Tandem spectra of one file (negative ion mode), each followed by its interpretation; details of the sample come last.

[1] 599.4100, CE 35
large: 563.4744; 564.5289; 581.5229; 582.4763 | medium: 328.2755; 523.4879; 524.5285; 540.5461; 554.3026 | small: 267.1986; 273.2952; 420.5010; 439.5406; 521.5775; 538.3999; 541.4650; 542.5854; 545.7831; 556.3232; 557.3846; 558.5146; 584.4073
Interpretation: Tentative composition C40H55O4-. Some main peaks are unassigned, so the spectrum may be mixed. Retention 100.0 min.

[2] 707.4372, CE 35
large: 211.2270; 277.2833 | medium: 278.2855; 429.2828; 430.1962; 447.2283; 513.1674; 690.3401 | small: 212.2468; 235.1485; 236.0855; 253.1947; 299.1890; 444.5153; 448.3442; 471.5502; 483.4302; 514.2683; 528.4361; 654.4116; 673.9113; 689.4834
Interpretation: Tentative composition C39H63O11-. Another ion of the same compound would help confirm this. Some main peaks are unassigned, so the spectrum may be mixed. Retention 100.4 min.

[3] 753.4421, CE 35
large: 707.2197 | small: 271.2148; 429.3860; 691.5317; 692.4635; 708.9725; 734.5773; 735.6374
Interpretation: Tentative composition C40H65O13-. A better scan would help confirm this. Some main peaks are unassigned, so the spectrum may be mixed. Retention 100.5 min.

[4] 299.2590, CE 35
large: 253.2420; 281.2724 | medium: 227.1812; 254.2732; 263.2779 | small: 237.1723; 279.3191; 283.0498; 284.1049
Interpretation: Tentative composition C18H35O3-. Some main peaks are unassigned, so the spectrum may be mixed. Retention 100.8 min.

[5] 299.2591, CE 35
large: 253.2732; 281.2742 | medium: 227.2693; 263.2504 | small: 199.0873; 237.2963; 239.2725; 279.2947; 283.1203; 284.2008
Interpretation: Tentative composition C18H35O3-. Some main peaks are unassigned, so the spectrum may be mixed. Retention 100.8 min.

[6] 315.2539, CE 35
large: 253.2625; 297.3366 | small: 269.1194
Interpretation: Tentative composition C18H35O4-. A better scan would help confirm this. Some main peaks are unassigned, so the spectrum may be mixed. Retention 100.9 min.

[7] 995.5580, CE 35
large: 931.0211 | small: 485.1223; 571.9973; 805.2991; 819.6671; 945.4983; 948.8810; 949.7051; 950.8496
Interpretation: Tentative composition C52H83O18-. Some main peaks are unassigned, so the spectrum may be mixed. Retention 101.0 min.

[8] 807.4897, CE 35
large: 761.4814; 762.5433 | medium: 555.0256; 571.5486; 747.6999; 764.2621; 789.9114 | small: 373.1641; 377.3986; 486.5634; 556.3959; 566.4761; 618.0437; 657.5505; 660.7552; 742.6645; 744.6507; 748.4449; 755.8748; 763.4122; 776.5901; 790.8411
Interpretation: Tentative composition C44H71O13-. Some main peaks are unassigned, so the spectrum may be mixed. Retention 101.0 min.

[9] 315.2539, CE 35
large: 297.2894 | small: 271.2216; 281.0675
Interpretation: Tentative composition C18H35O4-. Some main peaks are unassigned, so the spectrum may be mixed. Retention 101.1 min.

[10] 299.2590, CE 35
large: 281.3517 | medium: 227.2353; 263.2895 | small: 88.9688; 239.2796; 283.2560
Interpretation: Tentative composition C18H35O3-. Some main peaks are unassigned, so the spectrum may be mixed. Retention 101.3 min.

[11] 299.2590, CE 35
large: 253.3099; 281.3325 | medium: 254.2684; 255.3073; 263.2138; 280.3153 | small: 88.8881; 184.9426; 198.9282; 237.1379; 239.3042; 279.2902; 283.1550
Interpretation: Tentative composition C18H35O3-. Some main peaks are unassigned, so the spectrum may be mixed. Retention 101.3 min.

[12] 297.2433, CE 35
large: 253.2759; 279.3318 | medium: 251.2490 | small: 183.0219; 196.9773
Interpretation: Tentative composition C18H33O3-. Another ion of the same compound would help confirm this. Some main peaks are unassigned, so the spectrum may be mixed. Retention 101.4 min.

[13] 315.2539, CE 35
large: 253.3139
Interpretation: Tentative composition C18H35O4-. Some main peaks are unassigned, so the spectrum may be mixed. Retention 101.5 min.

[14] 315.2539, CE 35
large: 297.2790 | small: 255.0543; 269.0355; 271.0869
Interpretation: Tentative composition C18H35O4-. Some main peaks are unassigned, so the spectrum may be mixed. Retention 101.6 min.

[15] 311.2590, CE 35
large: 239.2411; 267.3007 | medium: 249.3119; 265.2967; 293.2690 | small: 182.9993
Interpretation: Tentative composition C19H35O3-. A better scan would help confirm this. Some main peaks are unassigned, so the spectrum may be mixed. Retention 101.6 min.

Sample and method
Listed for the study as a whole: Petroselinum crispum, blank sample
Instrument: LTQ-FT (Thermo Fisher Scientific)
Run details: organism: Petroselinum crispum; tissue: shoot; treatment: cultivation shelf grown, 15N labeled; cultivar: Paramount
Project: LC-MS analysis of parsley
